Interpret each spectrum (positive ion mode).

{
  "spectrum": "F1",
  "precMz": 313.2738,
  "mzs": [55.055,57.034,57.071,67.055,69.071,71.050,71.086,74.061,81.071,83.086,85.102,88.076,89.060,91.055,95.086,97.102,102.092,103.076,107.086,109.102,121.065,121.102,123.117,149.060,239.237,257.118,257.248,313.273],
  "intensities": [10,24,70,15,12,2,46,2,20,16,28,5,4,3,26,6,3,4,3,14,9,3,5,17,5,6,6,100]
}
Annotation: Likely the lipid MG 16:0 (C19H38O4, [M+H-H2O]+). CE 27.5.
Peaks:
  313.273 precursor
  257.248 C16H33O2+ (loss of C3H4O)
  239.237 C16H31O+ (loss of C3H6O2)
  123.117 C9H15+
  121.065 C8H9O+
  109.102 C8H13+
  107.086 C8H11+
  103.076 C5H11O2+
  97.102 C7H13+
  95.086 C7H11+
  91.055 C7H7+
  85.102 C6H13+
  83.086 C6H11+
  81.071 C6H9+
  71.086 C5H11+
  69.071 C5H9+
  67.055 C5H7+
  57.071 C4H9+
  57.034 C3H5O+
  55.055 C4H7+

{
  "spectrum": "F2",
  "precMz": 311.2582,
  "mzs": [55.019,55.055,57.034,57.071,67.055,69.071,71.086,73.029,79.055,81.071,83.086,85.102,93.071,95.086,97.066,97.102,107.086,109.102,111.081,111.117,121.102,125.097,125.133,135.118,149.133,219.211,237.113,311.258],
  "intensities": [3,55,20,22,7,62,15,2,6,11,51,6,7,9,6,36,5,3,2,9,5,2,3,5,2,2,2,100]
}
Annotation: A weak lead: MG 16:1, C19H36O4, [M+H-H2O]+. CE 27.5.
Peaks:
  311.258 precursor
  135.118 C10H15+
  125.133 C9H17+
  121.102 C9H13+
  111.117 C8H15+
  111.081 C7H11O+
  109.102 C8H13+
  107.086 C8H11+
  97.102 C7H13+
  97.066 C6H9O+
  95.086 C7H11+
  93.071 C7H9+
  85.102 C6H13+
  83.086 C6H11+
  81.071 C6H9+
  79.055 C6H7+
  71.086 C5H11+
  69.071 C5H9+
  67.055 C5H7+
  57.071 C4H9+
  57.034 C3H5O+
  55.055 C4H7+
  55.019 C3H3O+

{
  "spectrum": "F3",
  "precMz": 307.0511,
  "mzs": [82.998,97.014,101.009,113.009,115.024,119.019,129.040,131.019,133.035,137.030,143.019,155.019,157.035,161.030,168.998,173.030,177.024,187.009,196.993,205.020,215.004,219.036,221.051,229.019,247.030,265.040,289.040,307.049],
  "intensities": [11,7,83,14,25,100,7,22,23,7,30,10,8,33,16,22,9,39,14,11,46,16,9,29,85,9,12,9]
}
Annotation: Mass differences fit H2O to 289.040, C2H4O2 to 247.030, C6H8O6 to 131.019. No confident formula. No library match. CE 27.5.

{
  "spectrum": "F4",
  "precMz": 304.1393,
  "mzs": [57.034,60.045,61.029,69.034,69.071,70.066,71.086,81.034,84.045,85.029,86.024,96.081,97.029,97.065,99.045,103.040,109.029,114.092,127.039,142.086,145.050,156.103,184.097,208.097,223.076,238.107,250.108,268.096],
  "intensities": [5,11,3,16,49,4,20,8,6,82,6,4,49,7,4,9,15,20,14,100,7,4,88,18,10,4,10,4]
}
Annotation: Ion C13H22NO7+, likely [M+H]+ of C13H21NO7; structure open. CE 27.5.
Peaks:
  250.108 C13H16NO4+ (loss of 3 H2O)
  208.097 C11H14NO3+ (loss of C2H8O4)
  184.097 C9H14NO3+
  156.103 C8H14NO2+
  145.050 C6H9O4+
  142.086 C7H12NO2+
  127.039 C6H7O3+
  114.092 C6H12NO+
  109.029 C6H5O2+
  103.040 C4H7O3+
  97.065 C6H9O+
  97.029 C5H5O2+
  96.081 C6H10N+
  86.024 C3H4NO2+
  85.029 C4H5O2+
  84.045 C4H6NO+
  81.034 C5H5O+
  71.086 C5H11+
  70.066 C4H8N+
  69.071 C5H9+
  69.034 C4H5O+
  60.045 C2H6NO+
  57.034 C3H5O+

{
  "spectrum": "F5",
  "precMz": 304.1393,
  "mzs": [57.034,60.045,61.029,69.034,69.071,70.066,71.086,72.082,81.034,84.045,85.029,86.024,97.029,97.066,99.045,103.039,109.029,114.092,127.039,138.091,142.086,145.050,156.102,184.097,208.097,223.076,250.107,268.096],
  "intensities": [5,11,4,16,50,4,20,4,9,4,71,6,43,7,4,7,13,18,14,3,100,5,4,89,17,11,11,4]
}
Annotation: Ion C13H22NO7+, likely [M+H]+ of C13H21NO7; structure open. CE 27.5.
Peaks:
  250.107 C13H16NO4+ (loss of 3 H2O)
  208.097 C11H14NO3+ (loss of C2H8O4)
  184.097 C9H14NO3+
  145.050 C6H9O4+
  142.086 C7H12NO2+
  127.039 C6H7O3+
  114.092 C6H12NO+
  109.029 C6H5O2+
  103.039 C4H7O3+
  97.066 C6H9O+
  97.029 C5H5O2+
  86.024 C3H4NO2+
  85.029 C4H5O2+
  81.034 C5H5O+
  72.082 C4H10N+
  71.086 C5H11+
  69.071 C5H9+
  69.034 C4H5O+
  60.045 C2H6NO+
  57.034 C3H5O+

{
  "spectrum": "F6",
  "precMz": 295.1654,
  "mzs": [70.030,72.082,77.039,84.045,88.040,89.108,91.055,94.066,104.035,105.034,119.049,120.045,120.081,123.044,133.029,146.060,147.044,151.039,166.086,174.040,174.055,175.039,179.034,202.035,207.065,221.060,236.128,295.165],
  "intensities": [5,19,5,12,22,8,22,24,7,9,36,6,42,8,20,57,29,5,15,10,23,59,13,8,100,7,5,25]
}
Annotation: [M+H]+ of C15H22N2O4; a weak lead is Sinapoylputrescine, COc1cc(C=CC(=O)NCCCCN)cc(OC)c1O or something close to it. CE 27.5.
Structure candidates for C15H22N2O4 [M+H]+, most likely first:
  Sinapoylputrescine, COc1cc(C=CC(=O)NCCCCN)cc(OC)c1O: 41%
  2-(6-aminohexanoylamino)-3-(4-hydroxyphenyl)propanoic acid, NCCCCCC(=O)NC(Cc1ccc(O)cc1)C(=O)O: 3%
  none of these: 56%
Peaks:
  295.165 precursor
  236.128 C13H18NO3+ (loss of C2H5NO)
  207.065 C11H11O4+ (loss of C4H12N2)
  179.034 C9H7O4+
  166.086 C9H12NO2+
  151.039 C8H7O3+
  147.044 C9H7O2+
  146.060 C9H8NO+
  133.029 C8H5O2+
  123.044 C7H7O2+
  120.081 C8H10N+
  120.045 C7H6NO+
  119.049 C8H7O+
  105.034 C7H5O+
  104.035 C3H6NO3+
  94.066 C6H8N+
  91.055 C7H7+
  89.108 C4H13N2+
  88.040 C3H6NO2+
  84.045 C4H6NO+
  77.039 C6H5+
  72.082 C4H10N+
  70.030 C3H4NO+

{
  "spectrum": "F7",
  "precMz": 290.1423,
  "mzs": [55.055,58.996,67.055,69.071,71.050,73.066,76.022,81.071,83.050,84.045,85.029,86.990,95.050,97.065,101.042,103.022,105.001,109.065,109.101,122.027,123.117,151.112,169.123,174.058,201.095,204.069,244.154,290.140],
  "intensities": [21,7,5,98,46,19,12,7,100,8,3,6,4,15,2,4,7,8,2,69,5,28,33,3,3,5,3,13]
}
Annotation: Ion C13H24NO4S+, likely [M+H]+ of C13H23NO4S; structure open. CE 27.5.
Peaks:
  290.140 precursor
  204.069 C8H14NO3S+ (loss of C5H10O)
  169.123 C10H17O2+
  151.112 C10H15O+
  123.117 C9H15+
  122.027 C3H8NO2S+
  109.065 C7H9O+
  105.001 C3H5O2S+
  97.065 C6H9O+
  86.990 C3H3OS+
  84.045 C4H6NO+
  83.050 C5H7O+
  81.071 C6H9+
  76.022 C2H6NS+
  73.066 C4H9O+
  71.050 C4H7O+
  69.071 C5H9+
  67.055 C5H7+
  58.996 C2H3S+
  55.055 C4H7+

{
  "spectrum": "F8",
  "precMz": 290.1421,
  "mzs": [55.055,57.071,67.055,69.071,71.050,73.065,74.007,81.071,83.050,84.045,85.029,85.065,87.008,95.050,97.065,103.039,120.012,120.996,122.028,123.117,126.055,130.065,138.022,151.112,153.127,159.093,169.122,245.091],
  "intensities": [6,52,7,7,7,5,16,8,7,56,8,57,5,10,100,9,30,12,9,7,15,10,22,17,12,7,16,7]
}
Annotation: Ion C13H24NO4S+, likely [M+H]+ of C13H23NO4S; structure open. CE 27.5.
Structure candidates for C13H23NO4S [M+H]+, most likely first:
  CC(C)(C)SCC(=O)NCC1(C(=O)O)CCOCC1: 14%
  CNC(=O)C(SC1CCCCO1)C1(O)CCOCC1: 4%
  none of these: 82%
Peaks:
  169.122 C10H17O2+
  153.127 C10H17O+
  151.112 C10H15O+
  138.022 C3H8NO3S+
  130.065 C9H8N+
  126.055 C6H8NO2+
  123.117 C9H15+
  122.028 C3H8NO2S+
  120.996 C3H5O3S+
  120.012 C3H6NO2S+
  103.039 C4H7O3+
  97.065 C6H9O+
  95.050 C6H7O+
  87.008 C3H3O3+
  85.065 C5H9O+
  85.029 C4H5O2+
  84.045 C4H6NO+
  83.050 C5H7O+
  81.071 C6H9+
  74.007 C2H4NS+
  73.065 C4H9O+
  71.050 C4H7O+
  69.071 C5H9+
  67.055 C5H7+
  57.071 C4H9+
  55.055 C4H7+

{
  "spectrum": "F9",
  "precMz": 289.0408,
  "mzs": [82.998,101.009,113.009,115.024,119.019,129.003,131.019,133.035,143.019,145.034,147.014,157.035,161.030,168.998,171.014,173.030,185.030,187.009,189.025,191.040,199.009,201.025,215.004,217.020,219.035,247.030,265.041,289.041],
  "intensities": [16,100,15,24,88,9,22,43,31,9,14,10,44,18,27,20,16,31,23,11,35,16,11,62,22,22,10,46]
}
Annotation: Mass differences fit C2H2O to 247.030, C6H8O6 to 113.009. No confident formula. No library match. CE 27.5.

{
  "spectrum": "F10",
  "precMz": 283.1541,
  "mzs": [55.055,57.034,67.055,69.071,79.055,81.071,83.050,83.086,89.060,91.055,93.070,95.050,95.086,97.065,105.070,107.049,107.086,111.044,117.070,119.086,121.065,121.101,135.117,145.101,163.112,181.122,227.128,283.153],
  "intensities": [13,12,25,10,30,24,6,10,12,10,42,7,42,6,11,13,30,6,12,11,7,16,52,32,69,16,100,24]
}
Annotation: Ion C15H23O5+, likely [M+H]+ of C15H22O5; structure open. CE 27.5.
Peaks:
  283.153 precursor
  227.128 C12H19O4+ (loss of C3H4O)
  181.122 C11H17O2+
  163.112 C11H15O+
  145.101 C11H13+
  135.117 C10H15+
  121.101 C9H13+
  121.065 C8H9O+
  119.086 C9H11+
  117.070 C9H9+
  111.044 C6H7O2+
  107.086 C8H11+
  107.049 C7H7O+
  105.070 C8H9+
  97.065 C6H9O+
  95.086 C7H11+
  95.050 C6H7O+
  93.070 C7H9+
  91.055 C7H7+
  89.060 C4H9O2+
  83.086 C6H11+
  83.050 C5H7O+
  81.071 C6H9+
  79.055 C6H7+
  69.071 C5H9+
  67.055 C5H7+
  57.034 C3H5O+
  55.055 C4H7+

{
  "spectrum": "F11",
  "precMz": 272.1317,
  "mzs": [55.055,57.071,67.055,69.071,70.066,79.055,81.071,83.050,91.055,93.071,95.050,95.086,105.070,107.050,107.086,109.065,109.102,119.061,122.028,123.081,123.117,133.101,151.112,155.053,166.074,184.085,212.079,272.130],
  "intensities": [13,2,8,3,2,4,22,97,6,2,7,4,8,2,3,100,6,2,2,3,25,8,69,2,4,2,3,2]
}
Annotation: Tentative composition C13H22NO3S+. CE 27.5.
Peaks:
  272.130 precursor
  151.112 C10H15O+
  133.101 C10H13+
  123.117 C9H15+
  109.102 C8H13+
  109.065 C7H9O+
  105.070 C8H9+
  95.050 C6H7O+
  91.055 C7H7+
  83.050 C5H7O+
  81.071 C6H9+
  67.055 C5H7+
  55.055 C4H7+

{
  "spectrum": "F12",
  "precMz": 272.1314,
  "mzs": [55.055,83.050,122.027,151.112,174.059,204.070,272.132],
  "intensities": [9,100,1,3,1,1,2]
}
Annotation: Tentative composition C13H22NO3S+. CE 27.5.
Peaks:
  272.132 precursor
  83.050 C5H7O+
  55.055 C4H7+

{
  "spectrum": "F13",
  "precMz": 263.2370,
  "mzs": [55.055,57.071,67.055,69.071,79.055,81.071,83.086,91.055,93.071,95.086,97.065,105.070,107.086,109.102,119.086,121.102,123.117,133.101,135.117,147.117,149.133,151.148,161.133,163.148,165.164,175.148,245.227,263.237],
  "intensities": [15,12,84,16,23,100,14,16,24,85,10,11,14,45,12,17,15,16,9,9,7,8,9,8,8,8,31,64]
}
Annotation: The ion is C18H31O+. Class: Fatty Acyls. CE 27.5.
Peaks:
  263.237 precursor
  245.227 C18H29+ (loss of H2O)
  175.148 C13H19+ (loss of C5H12O)
  165.164 C12H21+ (loss of C6H10O)
  163.148 C12H19+
  161.133 C12H17+
  151.148 C11H19+
  149.133 C11H17+
  147.117 C11H15+
  135.117 C10H15+
  133.101 C10H13+
  123.117 C9H15+
  121.102 C9H13+
  119.086 C9H11+
  109.102 C8H13+
  107.086 C8H11+
  105.070 C8H9+
  97.065 C6H9O+
  95.086 C7H11+
  93.071 C7H9+
  91.055 C7H7+
  83.086 C6H11+
  81.071 C6H9+
  79.055 C6H7+
  69.071 C5H9+
  67.055 C5H7+
  57.071 C4H9+
  55.055 C4H7+

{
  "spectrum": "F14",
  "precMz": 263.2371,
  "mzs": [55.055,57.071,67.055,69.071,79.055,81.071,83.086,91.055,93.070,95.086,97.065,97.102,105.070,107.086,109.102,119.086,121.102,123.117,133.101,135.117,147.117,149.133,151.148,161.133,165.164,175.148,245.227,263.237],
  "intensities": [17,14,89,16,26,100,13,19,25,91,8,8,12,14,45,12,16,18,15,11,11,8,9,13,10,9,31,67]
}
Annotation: The ion is C18H31O+. CE 27.5.
Peaks:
  263.237 precursor
  245.227 C18H29+ (loss of H2O)
  175.148 C13H19+ (loss of C5H12O)
  165.164 C12H21+ (loss of C6H10O)
  161.133 C12H17+
  151.148 C11H19+
  149.133 C11H17+
  147.117 C11H15+
  135.117 C10H15+
  133.101 C10H13+
  123.117 C9H15+
  121.102 C9H13+
  119.086 C9H11+
  109.102 C8H13+
  107.086 C8H11+
  105.070 C8H9+
  97.102 C7H13+
  97.065 C6H9O+
  95.086 C7H11+
  93.070 C7H9+
  91.055 C7H7+
  83.086 C6H11+
  81.071 C6H9+
  79.055 C6H7+
  69.071 C5H9+
  67.055 C5H7+
  57.071 C4H9+
  55.055 C4H7+

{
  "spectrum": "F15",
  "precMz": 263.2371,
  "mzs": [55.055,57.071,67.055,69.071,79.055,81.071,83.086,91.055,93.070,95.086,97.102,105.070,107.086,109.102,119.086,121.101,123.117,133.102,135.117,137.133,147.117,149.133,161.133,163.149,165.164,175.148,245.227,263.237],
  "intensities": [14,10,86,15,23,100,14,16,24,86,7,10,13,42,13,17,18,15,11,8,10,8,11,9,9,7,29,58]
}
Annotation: The ion is C18H31O+. Class: Fatty Acyls. CE 27.5.
Peaks:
  263.237 precursor
  245.227 C18H29+ (loss of H2O)
  175.148 C13H19+ (loss of C5H12O)
  165.164 C12H21+ (loss of C6H10O)
  163.149 C12H19+
  161.133 C12H17+
  149.133 C11H17+
  147.117 C11H15+
  137.133 C10H17+
  135.117 C10H15+
  133.102 C10H13+
  123.117 C9H15+
  121.101 C9H13+
  119.086 C9H11+
  109.102 C8H13+
  107.086 C8H11+
  105.070 C8H9+
  97.102 C7H13+
  95.086 C7H11+
  93.070 C7H9+
  91.055 C7H7+
  83.086 C6H11+
  81.071 C6H9+
  79.055 C6H7+
  69.071 C5H9+
  67.055 C5H7+
  57.071 C4H9+
  55.055 C4H7+

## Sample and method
Source given for the study: Ficus carica
Acquired on: Q Exactive
Data set: Reference metabolome of Ficus carica, several tissues, redundant spectra removed
